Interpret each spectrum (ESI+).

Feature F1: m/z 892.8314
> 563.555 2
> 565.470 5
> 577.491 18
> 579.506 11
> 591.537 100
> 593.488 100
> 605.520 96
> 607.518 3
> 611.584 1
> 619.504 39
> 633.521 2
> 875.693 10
The ion is C56H110NO6+. Some main peaks are unassigned, so the spectrum may be mixed. It comes off at 28.9 min.

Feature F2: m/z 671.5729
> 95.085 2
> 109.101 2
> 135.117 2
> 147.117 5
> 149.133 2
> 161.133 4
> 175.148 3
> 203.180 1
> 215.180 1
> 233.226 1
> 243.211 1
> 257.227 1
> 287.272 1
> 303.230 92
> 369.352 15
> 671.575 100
A weak lead: CE 18:2, C45H76O2, [M+Na]+. It comes off at 29.0 min.
Peaks:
m/z 671.575 C45H76NaO2+ (precursor)
m/z 369.352 C27H45+
m/z 303.230 C18H32NaO2+
m/z 161.133 C12H17+
m/z 147.117 C11H15+

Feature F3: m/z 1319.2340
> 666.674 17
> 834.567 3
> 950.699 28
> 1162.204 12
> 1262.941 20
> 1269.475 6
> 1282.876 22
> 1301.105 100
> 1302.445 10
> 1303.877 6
Best ion formula, uncertain: C90H160NO4+. Another ion of the same compound would help confirm this. Some main peaks are unassigned, so the spectrum may be mixed. It comes off at 29.1 min.

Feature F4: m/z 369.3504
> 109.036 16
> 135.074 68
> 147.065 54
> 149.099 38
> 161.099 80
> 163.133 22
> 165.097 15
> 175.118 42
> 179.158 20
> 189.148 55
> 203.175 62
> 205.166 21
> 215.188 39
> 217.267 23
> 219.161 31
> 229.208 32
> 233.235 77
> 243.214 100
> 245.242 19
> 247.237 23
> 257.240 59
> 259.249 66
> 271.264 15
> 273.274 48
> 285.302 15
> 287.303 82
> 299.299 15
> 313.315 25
Best ion formula, uncertain: C27H45+. This scan alone may not settle the call. Some main peaks are unassigned, so the spectrum may be mixed. It comes off at 29.1 min.

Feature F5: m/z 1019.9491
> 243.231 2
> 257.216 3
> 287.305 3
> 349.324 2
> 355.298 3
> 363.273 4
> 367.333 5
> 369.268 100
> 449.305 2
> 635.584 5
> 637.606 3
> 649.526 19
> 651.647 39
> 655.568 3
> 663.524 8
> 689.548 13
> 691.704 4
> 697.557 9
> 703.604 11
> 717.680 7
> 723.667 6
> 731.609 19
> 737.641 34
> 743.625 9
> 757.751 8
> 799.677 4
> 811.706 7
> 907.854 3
Best ion formula, uncertain: C72H123O2+. This scan alone may not settle the call. Some main peaks are unassigned, so the spectrum may be mixed. It comes off at 29.1 min.

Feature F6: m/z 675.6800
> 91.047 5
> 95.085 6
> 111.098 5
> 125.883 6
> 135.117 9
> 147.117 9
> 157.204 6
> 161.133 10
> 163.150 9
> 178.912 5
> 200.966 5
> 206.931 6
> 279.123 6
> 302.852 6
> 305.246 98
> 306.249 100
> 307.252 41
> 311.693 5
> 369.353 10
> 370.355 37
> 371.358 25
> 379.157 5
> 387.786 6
Fragments with one fitting formula: 161.133 C12H17+, 147.117 C11H15+, 135.117 C10H15+, 95.085 C7H11+. It comes off at 29.2 min.

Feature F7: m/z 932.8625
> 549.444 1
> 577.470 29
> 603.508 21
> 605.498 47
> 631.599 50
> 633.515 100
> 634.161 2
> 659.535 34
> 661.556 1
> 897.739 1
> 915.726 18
Best ion formula, uncertain: C59H114NO6+. Some main peaks are unassigned, so the spectrum may be mixed. It comes off at 29.2 min.

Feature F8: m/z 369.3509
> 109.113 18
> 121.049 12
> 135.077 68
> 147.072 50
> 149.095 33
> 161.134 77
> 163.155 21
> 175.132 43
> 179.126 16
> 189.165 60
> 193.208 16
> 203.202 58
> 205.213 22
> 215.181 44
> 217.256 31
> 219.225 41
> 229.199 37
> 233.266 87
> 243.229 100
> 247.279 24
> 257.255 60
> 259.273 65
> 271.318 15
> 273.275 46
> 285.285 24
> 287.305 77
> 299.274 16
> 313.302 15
Best ion formula, uncertain: C27H45+. This scan alone may not settle the call. Some main peaks are unassigned, so the spectrum may be mixed. It comes off at 29.2 min.

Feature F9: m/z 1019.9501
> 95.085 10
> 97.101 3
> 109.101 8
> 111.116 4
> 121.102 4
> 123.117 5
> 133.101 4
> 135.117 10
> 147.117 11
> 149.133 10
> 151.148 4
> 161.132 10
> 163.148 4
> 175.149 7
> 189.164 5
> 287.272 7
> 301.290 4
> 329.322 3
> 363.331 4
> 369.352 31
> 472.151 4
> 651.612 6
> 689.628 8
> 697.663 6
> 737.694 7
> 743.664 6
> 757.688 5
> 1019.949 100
C72H123O2+; most likely C72H122O2 as [M+H]+. No structure assigned. This scan alone may not settle the call. It comes off at 29.2 min.
Peaks:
m/z 1019.949 C72H123O2+ (precursor)
m/z 757.688 C53H89O2+
m/z 737.694 C54H89+
m/z 697.663 C51H85+
m/z 369.352 C27H45+
m/z 287.272 C21H35+
m/z 189.164 C14H21+
m/z 175.149 C13H19+
m/z 163.148 C12H19+
m/z 161.132 C12H17+
m/z 151.148 C11H19+
m/z 149.133 C11H17+
m/z 147.117 C11H15+
m/z 135.117 C10H15+
m/z 133.101 C10H13+
m/z 123.117 C9H15+
m/z 121.102 C9H13+
m/z 111.116 C8H15+
m/z 109.101 C8H13+
m/z 97.101 C7H13+
m/z 95.085 C7H11+
Ranked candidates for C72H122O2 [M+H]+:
CC(C)CCCC(C)C1CCC2C3CC=C4CC(CCCCCCCCC=CCCCCCCCC(=O)OC5CCC6(C)C(=CCC7C6CCC6(C)C(C(C)CCCC(C)C)CCC76)C5)CCC4(C)C3CCC12C (25%)
other (75%)

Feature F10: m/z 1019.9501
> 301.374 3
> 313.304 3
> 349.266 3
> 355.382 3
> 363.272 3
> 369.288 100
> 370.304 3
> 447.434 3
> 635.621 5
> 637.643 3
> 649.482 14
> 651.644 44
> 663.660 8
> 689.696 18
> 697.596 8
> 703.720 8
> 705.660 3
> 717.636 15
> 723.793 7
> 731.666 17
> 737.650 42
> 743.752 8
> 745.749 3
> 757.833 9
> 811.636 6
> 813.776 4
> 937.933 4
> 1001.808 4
Best ion formula, uncertain: C72H123O2+. This scan alone may not settle the call. Some main peaks are unassigned, so the spectrum may be mixed. It comes off at 29.3 min.

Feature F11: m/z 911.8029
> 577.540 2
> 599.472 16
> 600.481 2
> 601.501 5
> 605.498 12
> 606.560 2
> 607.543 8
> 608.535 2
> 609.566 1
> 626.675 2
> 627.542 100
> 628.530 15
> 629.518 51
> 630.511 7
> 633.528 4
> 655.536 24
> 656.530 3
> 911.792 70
The ion is C57H108NaO6+. This scan alone may not settle the call. Some main peaks are unassigned, so the spectrum may be mixed. It comes off at 29.3 min.

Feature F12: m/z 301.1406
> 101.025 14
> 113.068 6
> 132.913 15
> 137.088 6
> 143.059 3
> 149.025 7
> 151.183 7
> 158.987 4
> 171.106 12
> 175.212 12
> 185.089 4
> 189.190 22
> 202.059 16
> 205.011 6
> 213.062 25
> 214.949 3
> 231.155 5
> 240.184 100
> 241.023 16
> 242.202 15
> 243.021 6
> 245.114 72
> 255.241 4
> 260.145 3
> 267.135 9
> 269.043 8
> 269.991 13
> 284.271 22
Best ion formula, uncertain: C16H22NaO4+. Some main peaks are unassigned, so the spectrum may be mixed. It comes off at 29.3 min.

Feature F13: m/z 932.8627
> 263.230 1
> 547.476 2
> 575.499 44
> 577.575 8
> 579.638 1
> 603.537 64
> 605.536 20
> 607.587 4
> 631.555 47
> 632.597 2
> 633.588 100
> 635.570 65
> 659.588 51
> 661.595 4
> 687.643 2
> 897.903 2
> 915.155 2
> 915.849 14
The ion is C59H114NO6+. It comes off at 29.4 min.

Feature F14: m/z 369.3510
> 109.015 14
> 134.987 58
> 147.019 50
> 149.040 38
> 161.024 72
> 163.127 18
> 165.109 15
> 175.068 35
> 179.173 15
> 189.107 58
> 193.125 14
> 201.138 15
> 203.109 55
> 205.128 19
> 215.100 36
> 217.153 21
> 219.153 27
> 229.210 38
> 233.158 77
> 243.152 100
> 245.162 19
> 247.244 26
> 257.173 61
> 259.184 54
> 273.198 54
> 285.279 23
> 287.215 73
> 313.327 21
The ion is C27H45+. This scan alone may not settle the call. Some main peaks are unassigned, so the spectrum may be mixed. It comes off at 29.4 min.

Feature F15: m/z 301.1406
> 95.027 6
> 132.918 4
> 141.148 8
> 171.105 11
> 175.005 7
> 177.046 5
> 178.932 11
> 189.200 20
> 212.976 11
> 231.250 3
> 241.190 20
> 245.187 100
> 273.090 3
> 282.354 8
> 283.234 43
Best ion formula, uncertain: C16H22NaO4+. This scan alone may not settle the call. Some main peaks are unassigned, so the spectrum may be mixed. It comes off at 29.4 min.

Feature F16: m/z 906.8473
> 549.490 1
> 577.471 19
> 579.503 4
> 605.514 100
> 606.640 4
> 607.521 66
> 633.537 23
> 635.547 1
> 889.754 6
Best ion formula, uncertain: C57H112NO6+. Some main peaks are unassigned, so the spectrum may be mixed. It comes off at 29.4 min.

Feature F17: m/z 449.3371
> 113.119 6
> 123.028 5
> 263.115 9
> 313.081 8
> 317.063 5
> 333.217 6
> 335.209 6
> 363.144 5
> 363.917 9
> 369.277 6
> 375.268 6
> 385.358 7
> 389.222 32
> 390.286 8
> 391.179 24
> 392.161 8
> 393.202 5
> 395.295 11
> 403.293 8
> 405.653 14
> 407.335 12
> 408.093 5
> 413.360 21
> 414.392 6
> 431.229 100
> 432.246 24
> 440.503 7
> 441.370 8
Best ion formula, uncertain: C26H45N2O4+. This scan alone may not settle the call. Some main peaks are unassigned, so the spectrum may be mixed. It comes off at 29.5 min.

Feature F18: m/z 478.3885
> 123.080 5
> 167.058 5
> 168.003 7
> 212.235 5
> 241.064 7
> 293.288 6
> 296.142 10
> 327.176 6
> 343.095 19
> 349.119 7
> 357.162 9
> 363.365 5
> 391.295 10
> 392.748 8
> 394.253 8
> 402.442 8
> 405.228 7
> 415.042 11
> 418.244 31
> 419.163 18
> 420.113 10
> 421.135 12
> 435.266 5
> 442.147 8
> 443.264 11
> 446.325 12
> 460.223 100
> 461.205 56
Best ion formula, uncertain: C29H52NO4+. Some main peaks are unassigned, so the spectrum may be mixed. It comes off at 29.5 min.

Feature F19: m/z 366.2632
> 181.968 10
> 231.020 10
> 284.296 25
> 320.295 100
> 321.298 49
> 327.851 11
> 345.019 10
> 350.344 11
Best ion formula, uncertain: C21H36NO4+. This scan alone may not settle the call. It comes off at 29.5 min.

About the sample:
Sample origin: Homo sapiens
Mass spectrometer: LTQ Velos ETD
Preparation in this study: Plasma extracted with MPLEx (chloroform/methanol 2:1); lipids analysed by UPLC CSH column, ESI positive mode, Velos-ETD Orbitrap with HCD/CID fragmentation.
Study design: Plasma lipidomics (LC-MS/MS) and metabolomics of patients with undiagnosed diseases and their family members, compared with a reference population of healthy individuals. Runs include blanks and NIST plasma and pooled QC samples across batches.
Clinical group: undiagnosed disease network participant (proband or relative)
Material: blood plasma
Method: LC-MS/MS lipidomics, positive mode
Title: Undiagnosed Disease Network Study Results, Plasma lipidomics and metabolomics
